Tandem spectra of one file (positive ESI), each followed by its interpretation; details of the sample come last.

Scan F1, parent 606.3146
{"peakList": {"86.0965": [287, "C5H12N+"],"104.1069": [1000, "C5H14NO+"],"146.9816": [219, "C2H5NaO4P+"],"184.0730": 56,"423.2497": 184,"547.2430": [184, "C27H41NaO8P+ loss of C3H9N"]}}
Annotation: A weak lead: LPC 22:6;O, C30H50NO8P, [M+Na]+. Estimated probability 0.59. Retention time: 5.0 min.

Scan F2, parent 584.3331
{"peakList": {"60.0811": [44, "C3H10N+"],"86.0964": [197, "C5H12N+"],"104.1069": [402, "C5H14NO+"],"124.9996": [72, "C2H6O4P+"],"184.0732": [1000, "C5H15NO4P+"]}}
Annotation: A weak lead: LPC 22:6;O, C30H50NO8P, [M+H]+. Estimated probability 0.59. Retention time: 5.0 min.

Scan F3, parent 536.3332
{"peakList": {"60.0813": [44, "C3H10N+"],"86.0964": [174, "C5H12N+"],"104.1069": [813, "C5H14NO+"],"124.9995": [62, "C2H6O4P+"],"184.0732": [1000, "C5H15NO4P+"],"500.3151": 30,"518.3237": [148, "C26H49NO7P+ loss of H2O"]}}
Annotation: A weak lead: LPC 18:2;O, C26H50NO8P, [M+H]+. Estimated probability 0.95. Retention time: 5.0 min.

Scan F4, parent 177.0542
{"peakList": {"67.0545": 74,"79.0545": [87, "C6H7+ loss of C4H2O3"],"81.0701": 40,"91.0541": [100, "C7H7+ loss of C3H2O3"],"93.0699": [138, "C7H9+ loss of C3O3"],"105.0698": 30,"107.0491": 31,"107.0854": 101,"117.0698": 164,"119.0485": 38,"121.1008": 61,"131.0854": 93,"133.1010": 119,"135.0802": 34,"149.0232": [1000, "C8H5O3+ loss of C2H4"],"149.1326": 75,"159.1167": 131}}
Annotation: [M+H-H2O]+ of C10H10O4; best candidate, uncertain: Monoethyl phthalate, CCOC(=O)c1ccccc1C(=O)O. Estimated probability 0.62. Retention time: 5.0 min.
Chance of each structure for C10H10O4 [M+H-H2O]+: Monoethyl phthalate, CCOC(=O)c1ccccc1C(=O)O: 62%; none of these: 38%

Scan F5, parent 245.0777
{"peakList": {"52.9706": 84,"55.0545": [111, "C4H7+"],"57.0339": [111, "C3H5O+"],"79.0540": [176, "C6H7+"],"81.0335": [187, "C5H5O+"],"81.0700": [445, "C6H9+"],"83.0859": [147, "C6H11+"],"84.9596": 157,"97.1010": 188,"107.0854": [192, "C8H11+"],"117.0696": [436, "C9H9+"],"125.0957": [581, "C8H13O+"],"131.0851": [178, "C10H11+"],"157.1012": 220,"185.1324": 206,"189.1120": 274,"199.1471": 258,"209.1326": 175,"222.8996": 159,"227.1434": 523,"240.9093": 173,"245.0789": [1000, "C12H14NaO4+ precursor"]}}
Annotation: Ion formula probably C12H14NaO4+. This scan alone may not settle the call. Estimated probability 0.69. Retention time: 5.0 min.

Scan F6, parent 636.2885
{"peakList": {"70.0657": [41, "C4H8N+"],"72.0810": [42, "C4H10N+"],"84.0447": 35,"86.0965": [329, "C5H12N+"],"104.1068": [812, "C5H14NO+"],"146.9819": [48, "C2H5NaO4P+"],"184.0731": 1000,"185.0768": 78,"257.9336": 43,"259.1009": 33,"290.2477": 39,"577.2177": [142, "C27H39NaO10P+ loss of C3H9N"],"583.3086": 51}}
Annotation: Ion formula probably C30H48NNaO10P+. Likely class: Glycerophospholipids. This ion alone may not settle the call. Estimated probability 0.82. Retention time: 5.0 min.

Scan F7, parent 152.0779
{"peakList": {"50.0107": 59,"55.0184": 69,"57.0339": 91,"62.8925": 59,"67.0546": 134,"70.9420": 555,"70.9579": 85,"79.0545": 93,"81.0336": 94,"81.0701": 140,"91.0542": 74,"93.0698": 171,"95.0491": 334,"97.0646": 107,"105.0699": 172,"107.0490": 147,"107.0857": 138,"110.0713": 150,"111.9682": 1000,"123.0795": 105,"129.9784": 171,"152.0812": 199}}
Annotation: Small ions: 57.0339 C3H5O+. Retention time: 5.0 min.

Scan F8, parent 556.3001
{"peakList": {"86.0965": [169, "C5H12N+"],"104.1069": [1000, "C5H14NO+"],"146.9816": [71, "C2H5NaO4P+"],"373.2346": 185,"497.2270": [302, "C23H39NaO8P+ loss of C3H9N"],"498.2282": 34}}
Annotation: C26H48NNaO8P+; most likely C26H48NO8P as [M+Na]+. No structure assigned. Likely class: Glycerophospholipids. Estimated probability 0.82. Retention time: 5.0 min.
Chance of each structure for C26H48NO8P [M+Na]+: CCCCCc1oc(CCCCCCC(=O)OCC(O)COP(=O)([O-])OCC[N+](C)(C)C)c(C)c1C (in silico): 12%; CCCCCc1oc(CCCCCCC(=O)OC(CO)COP(=O)([O-])OCC[N+](C)(C)C)c(C)c1C (in silico): 5%; none of these: 83%

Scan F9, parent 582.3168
{"peakList": {"60.0811": 32,"86.0964": [151, "C5H12N+"],"104.1069": [233, "C5H14NO+"],"124.9995": [54, "C2H6O4P+"],"184.0731": [1000, "C5H15NO4P+"]}}
Annotation: Ion formula probably C30H49NO8P+. Likely class: Glycerophospholipids. Estimated probability 0.76. Retention time: 5.1 min.

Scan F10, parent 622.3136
{"peakList": {"60.0813": 31,"86.0963": [281, "C5H12N+"],"104.1069": [1000, "C5H14NO+"],"128.0284": 33,"184.0732": 216,"192.1894": 34,"337.9477": 49,"563.2364": [71, "C27H41NaO9P+ loss of C3H9N"],"564.2369": 48}}
Annotation: A weak lead: PC 22:5;O, C30H50NO9P, [M+Na]+. Estimated probability 0.62. Retention time: 5.1 min.

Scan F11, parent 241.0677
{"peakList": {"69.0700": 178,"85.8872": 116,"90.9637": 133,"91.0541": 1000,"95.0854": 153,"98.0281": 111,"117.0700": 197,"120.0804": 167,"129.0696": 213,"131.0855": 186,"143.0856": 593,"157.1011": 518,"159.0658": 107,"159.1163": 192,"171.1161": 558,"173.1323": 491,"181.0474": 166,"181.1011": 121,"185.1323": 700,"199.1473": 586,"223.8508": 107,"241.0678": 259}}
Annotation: Mass differences fit C2H4O2 to 181.0474. Small ions: 143.0856 C11H11+, 129.0696 C10H9+, 120.0804 C8H10N+, 117.0700 C9H9+, 91.0541 C7H7+, 69.0700 C5H9+. Possible markers: 120.0804 (phenylalanine immonium), 91.0541 (benzyl or tropylium). Retention time: 5.1 min.

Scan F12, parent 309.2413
{"peakList": {"67.0545": [376, "C5H7+"],"69.0701": [310, "C5H9+"],"71.0857": [418, "C5H11+"],"79.0543": [250, "C6H7+"],"81.0700": [485, "C6H9+"],"93.0698": [403, "C7H9+"],"95.0854": [433, "C7H11+"],"97.1011": [185, "C7H13+"],"99.0803": [365, "C6H11O+"],"107.0854": [387, "C8H11+"],"109.1010": [266, "C8H13+"],"113.0959": [204, "C7H13O+"],"121.1010": [253, "C9H13+"],"123.0803": [354, "C8H11O+"],"125.0959": [247, "C8H13O+"],"135.1166": [406, "C10H15+"],"147.1167": [185, "C11H15+"],"151.1116": [343, "C10H15O+"],"161.1324": [192, "C12H17+"],"165.1274": [235, "C11H17O+"],"277.2156": [1000, "C18H29O2+ loss of CH4O"],"309.2412": [330, "C19H33O3+ precursor"]}}
Annotation: A weak lead: FA 18:3;O methyl ester, C19H32O3, [M+H]+. Estimated probability 0.62. Retention time: 5.1 min.

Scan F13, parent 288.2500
{"peakList": {"57.0702": [30, "C4H9+"],"71.0857": [36, "C5H11+"],"73.0286": [41, "C3H5O2+"],"90.9765": 556,"102.0546": [218, "C4H8NO2+"],"116.0705": [595, "C5H10NO2+"],"121.0651": [32, "C8H9O+"],"165.1587": 26,"220.9345": 114,"270.2392": 31,"288.2527": [1000, "C16H34NO3+ precursor"]}}
Annotation: Ion formula probably C16H34NO3+. Estimated probability 0.78. Retention time: 5.2 min.

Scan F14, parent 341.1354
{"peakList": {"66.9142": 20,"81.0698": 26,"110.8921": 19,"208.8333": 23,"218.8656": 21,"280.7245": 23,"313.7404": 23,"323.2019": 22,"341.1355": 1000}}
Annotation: Ion formula C18H22NaO5+; adduct and structure open. This ion alone may not settle the call. Retention time: 5.2 min.

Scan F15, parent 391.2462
{"peakList": {"67.0546": [97, "C5H7+"],"69.0700": [106, "C5H9+"],"79.0545": [81, "C6H7+"],"91.0541": [80, "C7H7+"],"93.0699": [258, "C7H9+"],"95.0849": [75, "C7H11+"],"105.0700": [132, "C8H9+"],"107.0851": [81, "C8H11+"],"117.0696": [111, "C9H9+"],"121.0647": [89, "C8H9O+"],"129.0545": [242, "C6H9O3+"],"131.0856": [76, "C10H11+"],"133.1008": [103, "C10H13+"],"145.1006": [92, "C11H13+"],"175.1112": [79, "C12H15O+"],"225.0742": 86,"271.2050": [110, "C19H27O+"],"299.1991": 272,"317.2114": [92, "C20H29O3+ loss of C3H6O2"],"373.1978": 447,"373.2391": 108,"391.2485": [1000, "C23H35O5+ precursor"]}}
Annotation: Ion formula probably C23H35O5+. Estimated probability 0.84. Retention time: 5.3 min.

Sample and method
Source: Mus musculus
Mass spectrometer: Q Exactive
Study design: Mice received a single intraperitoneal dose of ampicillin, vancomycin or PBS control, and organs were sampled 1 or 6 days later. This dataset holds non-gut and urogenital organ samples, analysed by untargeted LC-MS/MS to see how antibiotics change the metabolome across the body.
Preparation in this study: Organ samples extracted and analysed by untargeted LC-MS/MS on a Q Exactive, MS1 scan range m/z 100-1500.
Sex: female
Material: heart
Study: ABX 3D Mouse Plates 22-28
Tags: 3DMouse
